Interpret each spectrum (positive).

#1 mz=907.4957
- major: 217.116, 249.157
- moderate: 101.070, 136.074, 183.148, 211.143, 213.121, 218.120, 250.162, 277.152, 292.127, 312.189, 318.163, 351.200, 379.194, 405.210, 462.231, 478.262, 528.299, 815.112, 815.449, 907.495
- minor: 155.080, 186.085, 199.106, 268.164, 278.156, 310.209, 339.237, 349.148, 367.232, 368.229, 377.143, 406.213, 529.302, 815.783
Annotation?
Small ions: 101.070 C4H9N2O+. No confident formula. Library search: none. Observed at 4.4 min.

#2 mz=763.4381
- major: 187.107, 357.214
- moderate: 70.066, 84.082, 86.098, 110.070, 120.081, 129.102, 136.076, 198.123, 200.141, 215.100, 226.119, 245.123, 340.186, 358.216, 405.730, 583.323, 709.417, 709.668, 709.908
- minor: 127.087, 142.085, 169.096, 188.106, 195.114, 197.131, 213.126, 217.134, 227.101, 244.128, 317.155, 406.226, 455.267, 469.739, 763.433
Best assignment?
Small ions: 136.076 C8H10NO+, 127.087 C6H11N2O+, 84.082 C5H10N+, 70.066 C4H8N+. Commonly read as 136.076 (tyrosine immonium), though other structures fit. No confident formula. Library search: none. Observed at 4.7 min.

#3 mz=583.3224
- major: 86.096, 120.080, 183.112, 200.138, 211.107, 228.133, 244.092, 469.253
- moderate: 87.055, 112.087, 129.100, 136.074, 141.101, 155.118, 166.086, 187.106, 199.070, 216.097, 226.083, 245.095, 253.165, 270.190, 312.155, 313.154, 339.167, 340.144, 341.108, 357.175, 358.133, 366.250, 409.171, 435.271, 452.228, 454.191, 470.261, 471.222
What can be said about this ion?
Small ions: 87.055 C3H7N2O+, 86.096 C5H12N+. Commonly read as 86.096 (leucine or isoleucine immonium), though other structures fit. No confident formula. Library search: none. Observed at 4.7 min.

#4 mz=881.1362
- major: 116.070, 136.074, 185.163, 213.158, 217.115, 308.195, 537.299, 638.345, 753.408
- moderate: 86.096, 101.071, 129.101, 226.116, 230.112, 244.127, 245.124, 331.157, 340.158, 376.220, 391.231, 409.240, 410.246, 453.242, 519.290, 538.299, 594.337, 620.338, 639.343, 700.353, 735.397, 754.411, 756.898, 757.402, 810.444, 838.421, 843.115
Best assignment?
Small ions: 116.070 C5H10NO2+, 101.071 C4H9N2O+, 86.096 C5H12N+. Commonly read as 86.096 (leucine or isoleucine immonium), though other structures fit. No confident formula. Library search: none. Observed at 4.6 min.

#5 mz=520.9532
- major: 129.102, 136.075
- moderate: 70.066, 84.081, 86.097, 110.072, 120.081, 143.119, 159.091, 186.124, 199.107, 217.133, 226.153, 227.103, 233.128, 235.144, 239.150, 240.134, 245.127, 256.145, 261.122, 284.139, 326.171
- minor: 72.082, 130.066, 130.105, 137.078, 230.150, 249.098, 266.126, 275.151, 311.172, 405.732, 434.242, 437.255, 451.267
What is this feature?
Small ions: 159.091 C10H11N2+, 143.119 C7H15N2O+, 130.066 C9H8N+, 86.097 C5H12N+, 84.081 C5H10N+, 72.082 C4H10N+. Commonly read as 84.081 (lysine or pipecolate immonium), though other structures fit. No confident formula. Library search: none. Observed at 4.0 min.

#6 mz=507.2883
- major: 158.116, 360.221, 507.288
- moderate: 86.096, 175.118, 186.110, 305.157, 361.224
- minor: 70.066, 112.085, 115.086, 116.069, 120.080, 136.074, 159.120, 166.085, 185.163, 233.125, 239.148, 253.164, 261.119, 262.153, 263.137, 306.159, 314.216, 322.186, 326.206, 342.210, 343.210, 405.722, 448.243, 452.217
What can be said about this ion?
Small ions: 115.086 C5H11N2O+, 86.096 C5H12N+. Commonly read as 86.096 (leucine or isoleucine immonium), though other structures fit. No confident formula. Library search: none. Observed at 4.3 min.

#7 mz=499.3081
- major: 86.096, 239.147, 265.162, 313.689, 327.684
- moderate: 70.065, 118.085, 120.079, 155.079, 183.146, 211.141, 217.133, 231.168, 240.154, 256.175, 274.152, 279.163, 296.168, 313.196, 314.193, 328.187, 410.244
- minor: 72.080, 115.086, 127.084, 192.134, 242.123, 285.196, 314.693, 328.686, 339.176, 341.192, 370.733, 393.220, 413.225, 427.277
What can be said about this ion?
Small ions: 115.086 C5H11N2O+, 86.096 C5H12N+, 72.080 C4H10N+, 70.065 C4H8N+. Commonly read as 86.096 (leucine or isoleucine immonium), 70.065 (proline immonium), though other structures fit. No confident formula. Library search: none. Observed at 4.5 min.

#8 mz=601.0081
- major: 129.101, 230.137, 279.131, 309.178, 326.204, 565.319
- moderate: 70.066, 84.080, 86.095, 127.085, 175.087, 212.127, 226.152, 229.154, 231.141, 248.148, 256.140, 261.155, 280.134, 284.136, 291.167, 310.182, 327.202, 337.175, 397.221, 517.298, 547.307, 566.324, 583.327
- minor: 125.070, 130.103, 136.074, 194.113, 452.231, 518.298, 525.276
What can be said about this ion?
Small ions: 84.080 C5H10N+, 70.066 C4H8N+. No confident formula. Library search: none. Observed at 3.9 min.

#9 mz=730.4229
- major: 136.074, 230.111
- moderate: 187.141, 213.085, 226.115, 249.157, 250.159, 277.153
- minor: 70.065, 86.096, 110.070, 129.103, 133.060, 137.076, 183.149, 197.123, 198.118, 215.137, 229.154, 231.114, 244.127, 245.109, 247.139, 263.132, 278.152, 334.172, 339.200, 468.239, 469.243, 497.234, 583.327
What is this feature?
Small ions: 86.096 C5H12N+. No confident formula. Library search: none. Observed at 4.6 min.

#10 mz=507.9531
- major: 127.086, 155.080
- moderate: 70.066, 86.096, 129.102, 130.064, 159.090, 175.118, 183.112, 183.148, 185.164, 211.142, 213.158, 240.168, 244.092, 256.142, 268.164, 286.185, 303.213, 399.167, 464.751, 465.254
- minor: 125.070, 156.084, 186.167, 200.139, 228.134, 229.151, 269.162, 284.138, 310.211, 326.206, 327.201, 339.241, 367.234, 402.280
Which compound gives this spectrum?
Small ions: 86.096 C5H12N+, 70.066 C4H8N+. Commonly read as 86.096 (leucine or isoleucine immonium), though other structures fit. No confident formula. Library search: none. Observed at 4.0 min.

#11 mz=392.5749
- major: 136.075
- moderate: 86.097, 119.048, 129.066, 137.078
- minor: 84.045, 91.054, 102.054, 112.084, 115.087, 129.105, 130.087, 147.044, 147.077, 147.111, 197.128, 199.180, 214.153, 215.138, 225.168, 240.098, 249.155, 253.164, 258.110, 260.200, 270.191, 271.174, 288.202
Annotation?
Small ions: 130.087 C6H12NO2+, 91.054 C7H7+, 86.097 C5H12N+, 84.045 C4H6NO+. Commonly read as 86.097 (leucine or isoleucine immonium), though other structures fit. No confident formula. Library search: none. Observed at 4.1 min.

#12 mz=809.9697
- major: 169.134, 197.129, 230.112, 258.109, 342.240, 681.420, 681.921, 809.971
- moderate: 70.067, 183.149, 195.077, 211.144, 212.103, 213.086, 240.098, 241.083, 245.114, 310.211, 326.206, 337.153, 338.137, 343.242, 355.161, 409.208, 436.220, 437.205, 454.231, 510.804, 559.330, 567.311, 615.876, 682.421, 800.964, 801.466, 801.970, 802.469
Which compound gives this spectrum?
Small ions: 169.134 C9H17N2O+. No confident formula. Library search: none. Observed at 4.7 min.

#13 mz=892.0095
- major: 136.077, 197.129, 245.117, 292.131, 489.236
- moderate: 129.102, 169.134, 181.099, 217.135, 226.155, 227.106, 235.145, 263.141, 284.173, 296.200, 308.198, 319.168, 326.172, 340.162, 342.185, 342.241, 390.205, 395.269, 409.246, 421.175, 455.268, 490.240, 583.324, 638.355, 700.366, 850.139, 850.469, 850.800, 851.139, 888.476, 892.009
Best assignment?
Small ions: 169.134 C9H17N2O+, 136.077 C8H10NO+. Commonly read as 136.077 (tyrosine immonium), though other structures fit. No confident formula. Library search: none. Observed at 4.8 min.

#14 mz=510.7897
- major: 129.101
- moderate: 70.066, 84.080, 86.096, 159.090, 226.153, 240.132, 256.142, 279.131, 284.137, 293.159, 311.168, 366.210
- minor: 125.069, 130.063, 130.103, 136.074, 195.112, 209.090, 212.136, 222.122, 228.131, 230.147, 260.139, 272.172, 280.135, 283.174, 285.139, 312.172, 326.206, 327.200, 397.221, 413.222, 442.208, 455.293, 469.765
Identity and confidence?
Small ions: 86.096 C5H12N+, 84.080 C5H10N+, 70.066 C4H8N+. No confident formula. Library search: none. Observed at 3.9 min.

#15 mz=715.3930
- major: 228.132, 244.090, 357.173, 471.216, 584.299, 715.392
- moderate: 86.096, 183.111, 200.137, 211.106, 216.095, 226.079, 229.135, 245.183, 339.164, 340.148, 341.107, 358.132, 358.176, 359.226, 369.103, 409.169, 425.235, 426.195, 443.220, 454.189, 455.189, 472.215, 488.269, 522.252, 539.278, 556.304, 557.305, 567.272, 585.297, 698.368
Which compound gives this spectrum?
Mass differences fit NH3 to 698.368. Small ions: 86.096 C5H12N+. Commonly read as 86.096 (leucine or isoleucine immonium), though other structures fit. No confident formula. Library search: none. Observed at 3.9 min.

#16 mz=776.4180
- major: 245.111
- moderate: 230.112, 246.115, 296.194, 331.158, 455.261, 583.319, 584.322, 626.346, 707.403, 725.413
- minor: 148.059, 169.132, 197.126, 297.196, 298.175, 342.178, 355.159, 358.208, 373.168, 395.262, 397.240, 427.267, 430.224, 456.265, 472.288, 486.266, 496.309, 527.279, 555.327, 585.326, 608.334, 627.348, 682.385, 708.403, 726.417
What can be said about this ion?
Best ion formula, uncertain: C37H58N7O11+. (p = 0.56). Observed at 4.6 min.
Annotated peaks: 230.112: C7H14N6O3+• | 245.111: C8H15N5O4+• | 608.334: C34H46N3O7+

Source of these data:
Source given for the study: food metagenome
MS platform: maXis
Run details: extract: ethanol-water (19:1); method: C18 reverse phase UHPLC, ESI positive, Bruker maXis impact HD; material: Cheese_cow_semi_hard_or_soft; setting: solid material, frozen
Dataset: GFOP - Food - Beverage - Data set 1
